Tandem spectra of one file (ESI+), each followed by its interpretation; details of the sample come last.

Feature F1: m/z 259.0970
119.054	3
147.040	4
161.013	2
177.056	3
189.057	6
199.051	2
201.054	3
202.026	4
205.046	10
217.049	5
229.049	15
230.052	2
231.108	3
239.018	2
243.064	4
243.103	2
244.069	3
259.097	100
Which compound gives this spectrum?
The ion is C15H15O4+. It comes off at 92 s.

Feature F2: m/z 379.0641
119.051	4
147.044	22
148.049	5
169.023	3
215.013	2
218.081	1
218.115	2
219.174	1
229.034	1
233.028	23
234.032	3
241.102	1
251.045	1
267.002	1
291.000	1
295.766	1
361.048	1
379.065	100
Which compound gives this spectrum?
[M+Na]+ of C15H16O10; a weak lead is Coumaroyl + C6H9O8, O=C(C=Cc1ccc(O)cc1)OC(C(=O)O)C(O)C(O)C(O)C(=O)O or something close to it. This scan alone may not settle the call. Estimated probability 0.54. It comes off at 93 s.
Structure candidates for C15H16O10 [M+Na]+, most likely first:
  0.22 Coumaroyl + C6H9O8, O=C(C=Cc1ccc(O)cc1)OC(C(=O)O)C(O)C(O)C(O)C(=O)O
  0.78 not listed
Peaks:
  379.065 = precursor
  233.028 = C6H10NaO8+
  229.034 = C9H9O7+
  147.044 = C9H7O2+

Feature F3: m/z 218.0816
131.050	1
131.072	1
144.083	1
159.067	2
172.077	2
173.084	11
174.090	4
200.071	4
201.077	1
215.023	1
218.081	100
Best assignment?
Tentatively 2-(1-methyl-4-oxoquinolin-2-yl)acetic acid, Cn1c(CC(=O)O)cc(=O)c2ccccc21 (C12H11NO3, [M+H]+). Class: Quinolines and derivatives. Estimated probability 0.55. It comes off at 94 s.
Structure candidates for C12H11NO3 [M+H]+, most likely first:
  0.55 2-(1-methyl-4-oxoquinolin-2-yl)acetic acid, Cn1c(CC(=O)O)cc(=O)c2ccccc21
  0.06 2-(1-methyl-2-oxoquinolin-4-yl)acetic acid, Cn1c(=O)cc(CC(=O)O)c2ccccc21
  0.39 not listed
Peaks:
  218.081 = precursor
  200.071 = C12H10NO2+ (H2O lost)
  173.084 = C11H11NO+•
  159.067 = C10H9NO+•
  131.050 = C9H7O+ (C3H5NO2 lost)

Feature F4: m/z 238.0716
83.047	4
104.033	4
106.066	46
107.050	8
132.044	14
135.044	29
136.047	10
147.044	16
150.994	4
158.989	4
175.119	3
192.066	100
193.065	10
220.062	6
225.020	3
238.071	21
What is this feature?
[M+H]+ of C11H11NO5, probably 3-[[carboxy(phenyl)methyl]amino]-3-oxopropanoic acid, O=C(O)CC(=O)NC(C(=O)O)c1ccccc1. Class: Carboxylic acids and derivatives. Estimated probability 0.71. It comes off at 94 s.
Structure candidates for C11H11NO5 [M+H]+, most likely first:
  0.71 3-[[carboxy(phenyl)methyl]amino]-3-oxopropanoic acid, O=C(O)CC(=O)NC(C(=O)O)c1ccccc1
  0.29 not listed
Peaks:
  238.071 = precursor
  192.066 = C10H10NO3+ (CH2O2 lost)
  147.044 = C9H7O2+ (C2H5NO3 lost)
  135.044 = C8H7O2+ (piece *C(C(=O)O)c1ccccc1)
  132.044 = C8H6NO+
  107.050 = C7H7O+
  106.066 = C7H8N+

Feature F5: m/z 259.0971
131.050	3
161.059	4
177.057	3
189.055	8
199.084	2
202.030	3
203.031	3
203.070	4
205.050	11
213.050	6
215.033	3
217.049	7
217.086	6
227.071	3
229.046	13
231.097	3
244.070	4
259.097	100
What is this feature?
The ion is C15H15O4+. This scan alone may not settle the call. It comes off at 94 s.

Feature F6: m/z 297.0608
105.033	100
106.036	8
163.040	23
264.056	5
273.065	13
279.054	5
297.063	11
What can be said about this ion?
Likely formula C13H12O8 ([M+H]+, ion C13H13O8+). This scan alone may not settle the call. Estimated probability 0.71. It comes off at 96 s.
Structure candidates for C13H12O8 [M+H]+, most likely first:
  0.07 2-(2-benzoyloxy-2-oxoethyl)-2-hydroxybutanedioic acid, O=C(O)CC(O)(CC(=O)OC(=O)c1ccccc1)C(=O)O
  0.05 2-benzoyloxypropane-1,2,3-tricarboxylic acid, O=C(O)CC(CC(=O)O)(OC(=O)c1ccccc1)C(=O)O
  0.88 not listed
Peaks:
  297.063 = precursor
  163.040 = C9H7O3+
  105.033 = C7H5O+

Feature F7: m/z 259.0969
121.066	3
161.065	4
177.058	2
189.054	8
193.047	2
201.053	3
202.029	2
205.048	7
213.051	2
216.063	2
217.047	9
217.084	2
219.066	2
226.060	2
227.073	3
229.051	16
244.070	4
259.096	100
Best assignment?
The ion is C15H15O4+. This scan alone may not settle the call. It comes off at 99 s.

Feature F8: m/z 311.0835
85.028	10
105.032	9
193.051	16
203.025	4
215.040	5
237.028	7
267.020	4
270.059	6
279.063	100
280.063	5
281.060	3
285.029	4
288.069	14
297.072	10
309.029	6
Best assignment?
Likely metal adduct ion. Estimated probability 0.61. It comes off at 100 s.

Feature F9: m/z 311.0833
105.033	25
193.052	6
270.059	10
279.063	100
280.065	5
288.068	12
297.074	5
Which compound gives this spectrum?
Likely metal adduct ion. Estimated probability 0.61. It comes off at 100 s.

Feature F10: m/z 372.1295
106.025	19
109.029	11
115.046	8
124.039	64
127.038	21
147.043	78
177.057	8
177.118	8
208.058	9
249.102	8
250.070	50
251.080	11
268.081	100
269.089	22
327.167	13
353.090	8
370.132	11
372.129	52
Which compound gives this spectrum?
Likely formula C16H21NO9 ([M+H]+, ion C16H22NO9+). This scan alone may not settle the call. Estimated probability 0.92. It comes off at 101 s.
Structure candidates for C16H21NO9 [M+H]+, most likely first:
  0.12 CC(C)(OC1OC(COC(=O)c2cccnc2)C(O)C(O)C1O)C(=O)O (in silico)
  0.88 not listed
Peaks:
  372.129 = precursor
  269.089 = C12H15NO6+•
  268.081 = C12H14NO6+
  250.070 = C12H12NO5+
  147.043 = C9H7O2+
  127.038 = C6H7O3+
  124.039 = C6H6NO2+
  109.029 = C6H5O2+

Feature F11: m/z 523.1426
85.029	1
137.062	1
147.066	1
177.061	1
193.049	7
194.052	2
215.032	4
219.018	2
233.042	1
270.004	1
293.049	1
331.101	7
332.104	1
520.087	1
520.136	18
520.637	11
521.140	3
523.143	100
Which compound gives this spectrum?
The ion is C22H28NaO13+. It comes off at 101 s.

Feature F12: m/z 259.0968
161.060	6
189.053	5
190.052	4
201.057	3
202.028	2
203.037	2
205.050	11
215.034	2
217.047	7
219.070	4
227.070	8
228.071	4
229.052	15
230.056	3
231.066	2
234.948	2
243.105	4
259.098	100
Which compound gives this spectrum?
Likely formula C15H14O4 ([M+H]+, ion C15H15O4+). It comes off at 102 s.

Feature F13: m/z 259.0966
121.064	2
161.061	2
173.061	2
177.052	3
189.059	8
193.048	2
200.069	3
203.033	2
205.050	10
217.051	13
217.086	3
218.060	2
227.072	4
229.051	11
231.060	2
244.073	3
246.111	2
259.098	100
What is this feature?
The ion is C15H15O4+. This scan alone may not settle the call. It comes off at 103 s.

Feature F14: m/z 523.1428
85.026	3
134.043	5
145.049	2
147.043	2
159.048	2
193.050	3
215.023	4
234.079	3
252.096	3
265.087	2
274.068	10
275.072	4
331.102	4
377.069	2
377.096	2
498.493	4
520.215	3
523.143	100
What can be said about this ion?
The ion is C22H28NaO13+. This scan alone may not settle the call. It comes off at 103 s.

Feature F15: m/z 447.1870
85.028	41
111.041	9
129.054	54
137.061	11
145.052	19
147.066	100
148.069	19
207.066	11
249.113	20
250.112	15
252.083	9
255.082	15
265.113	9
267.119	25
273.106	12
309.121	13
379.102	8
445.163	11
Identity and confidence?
The ion is C20H31O11+. This scan alone may not settle the call. Estimated probability 0.94. It comes off at 103 s.
Peaks:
  249.113 = C14H17O4+
  147.066 = C6H11O4+
  129.054 = C6H9O3+
  85.028 = C4H5O2+

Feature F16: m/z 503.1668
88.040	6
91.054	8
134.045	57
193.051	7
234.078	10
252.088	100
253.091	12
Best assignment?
The ion is C24H27N2O10+. It comes off at 105 s.

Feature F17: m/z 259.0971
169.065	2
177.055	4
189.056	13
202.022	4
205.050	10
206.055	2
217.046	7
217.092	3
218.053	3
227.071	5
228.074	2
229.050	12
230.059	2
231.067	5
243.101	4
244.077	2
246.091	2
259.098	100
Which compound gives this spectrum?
Likely formula C15H14O4 ([M+H]+, ion C15H15O4+). It comes off at 106 s.

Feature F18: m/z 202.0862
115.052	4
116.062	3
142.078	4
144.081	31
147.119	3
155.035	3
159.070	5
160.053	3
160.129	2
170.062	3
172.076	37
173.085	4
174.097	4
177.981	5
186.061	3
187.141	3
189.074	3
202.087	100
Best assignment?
Likely formula C12H11NO2 ([M+H]+, ion C12H12NO2+). This scan alone may not settle the call. Estimated probability 0.76. It comes off at 112 s.
Peaks:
  202.087 = precursor
  172.076 = C11H10NO+ (CH2O lost)
  144.081 = C10H10N+ (C2H2O2 lost)
  142.078 = C11H10+•

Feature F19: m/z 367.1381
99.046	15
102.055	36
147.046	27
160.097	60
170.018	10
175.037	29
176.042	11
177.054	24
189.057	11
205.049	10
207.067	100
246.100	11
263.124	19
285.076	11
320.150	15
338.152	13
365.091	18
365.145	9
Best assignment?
Best ion formula, uncertain: C16H24NaO8+. This scan alone may not settle the call. It comes off at 113 s.

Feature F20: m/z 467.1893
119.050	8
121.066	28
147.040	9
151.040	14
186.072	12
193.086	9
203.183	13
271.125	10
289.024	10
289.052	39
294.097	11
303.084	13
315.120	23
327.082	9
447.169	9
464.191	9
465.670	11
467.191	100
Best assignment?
Best ion formula, uncertain: C21H32NaO10+. Another ion of the same compound would help confirm this. It comes off at 113 s.

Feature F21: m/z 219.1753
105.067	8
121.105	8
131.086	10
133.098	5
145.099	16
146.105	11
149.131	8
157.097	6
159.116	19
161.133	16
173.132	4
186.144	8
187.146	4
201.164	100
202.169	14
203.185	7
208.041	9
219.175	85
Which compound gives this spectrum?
The ion is C15H23O+. This scan alone may not settle the call. Estimated probability 0.98. It comes off at 113 s.
Peaks:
  219.175 = precursor
  201.164 = C15H21+ (H2O lost)
  173.132 = C13H17+ (C2H6O lost)
  161.133 = C12H17+ (C3H6O lost)
  159.116 = C12H15+ (C3H8O lost)
  149.131 = C11H17+ (C4H6O lost)
  131.086 = C10H11+ (C5H12O lost)

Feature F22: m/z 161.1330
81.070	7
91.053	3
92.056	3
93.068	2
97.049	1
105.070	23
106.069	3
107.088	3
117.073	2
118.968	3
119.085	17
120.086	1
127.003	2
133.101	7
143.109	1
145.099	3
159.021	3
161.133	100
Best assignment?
The ion is C12H17+. This scan alone may not settle the call. Estimated probability 0.97. It comes off at 115 s.
Peaks:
  161.133 = precursor
  133.101 = C10H13+ (C2H4 lost)
  119.085 = C9H11+ (C3H6 lost)
  105.070 = C8H9+ (C4H8 lost)
  81.070 = C6H9+ (C6H8 lost)

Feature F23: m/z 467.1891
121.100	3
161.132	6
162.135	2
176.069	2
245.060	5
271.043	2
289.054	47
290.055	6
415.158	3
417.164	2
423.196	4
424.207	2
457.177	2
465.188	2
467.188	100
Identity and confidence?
Fragments with one fitting formula: 161.132 C12H17+. No formula scored well. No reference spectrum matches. It comes off at 115 s.

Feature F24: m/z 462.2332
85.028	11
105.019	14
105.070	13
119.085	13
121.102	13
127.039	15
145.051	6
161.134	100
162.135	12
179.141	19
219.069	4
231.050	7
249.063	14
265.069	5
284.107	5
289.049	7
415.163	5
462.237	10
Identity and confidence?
Best ion formula, uncertain: C21H36NO10+. This scan alone may not settle the call. It comes off at 115 s.

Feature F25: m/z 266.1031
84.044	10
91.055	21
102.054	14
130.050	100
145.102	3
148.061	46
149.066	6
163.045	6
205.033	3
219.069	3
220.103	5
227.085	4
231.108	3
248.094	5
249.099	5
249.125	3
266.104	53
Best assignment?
Fragments with one fitting formula: 130.050 C5H8NO3+, 84.044 C4H6NO+. No formula scored well. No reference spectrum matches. It comes off at 116 s.

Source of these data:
Organism or sample type: Citrus sinensis
Instrument: maXis 4G
Preparation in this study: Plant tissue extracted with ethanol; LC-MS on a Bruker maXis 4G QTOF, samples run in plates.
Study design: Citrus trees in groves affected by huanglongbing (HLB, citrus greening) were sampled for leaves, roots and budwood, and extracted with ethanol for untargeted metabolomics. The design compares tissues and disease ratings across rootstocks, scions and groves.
Run details: hlb disease rating: 2; strain: Parson Brown; health: Survivor; material: Roots; genotype: rootstock: Sour Orange
Data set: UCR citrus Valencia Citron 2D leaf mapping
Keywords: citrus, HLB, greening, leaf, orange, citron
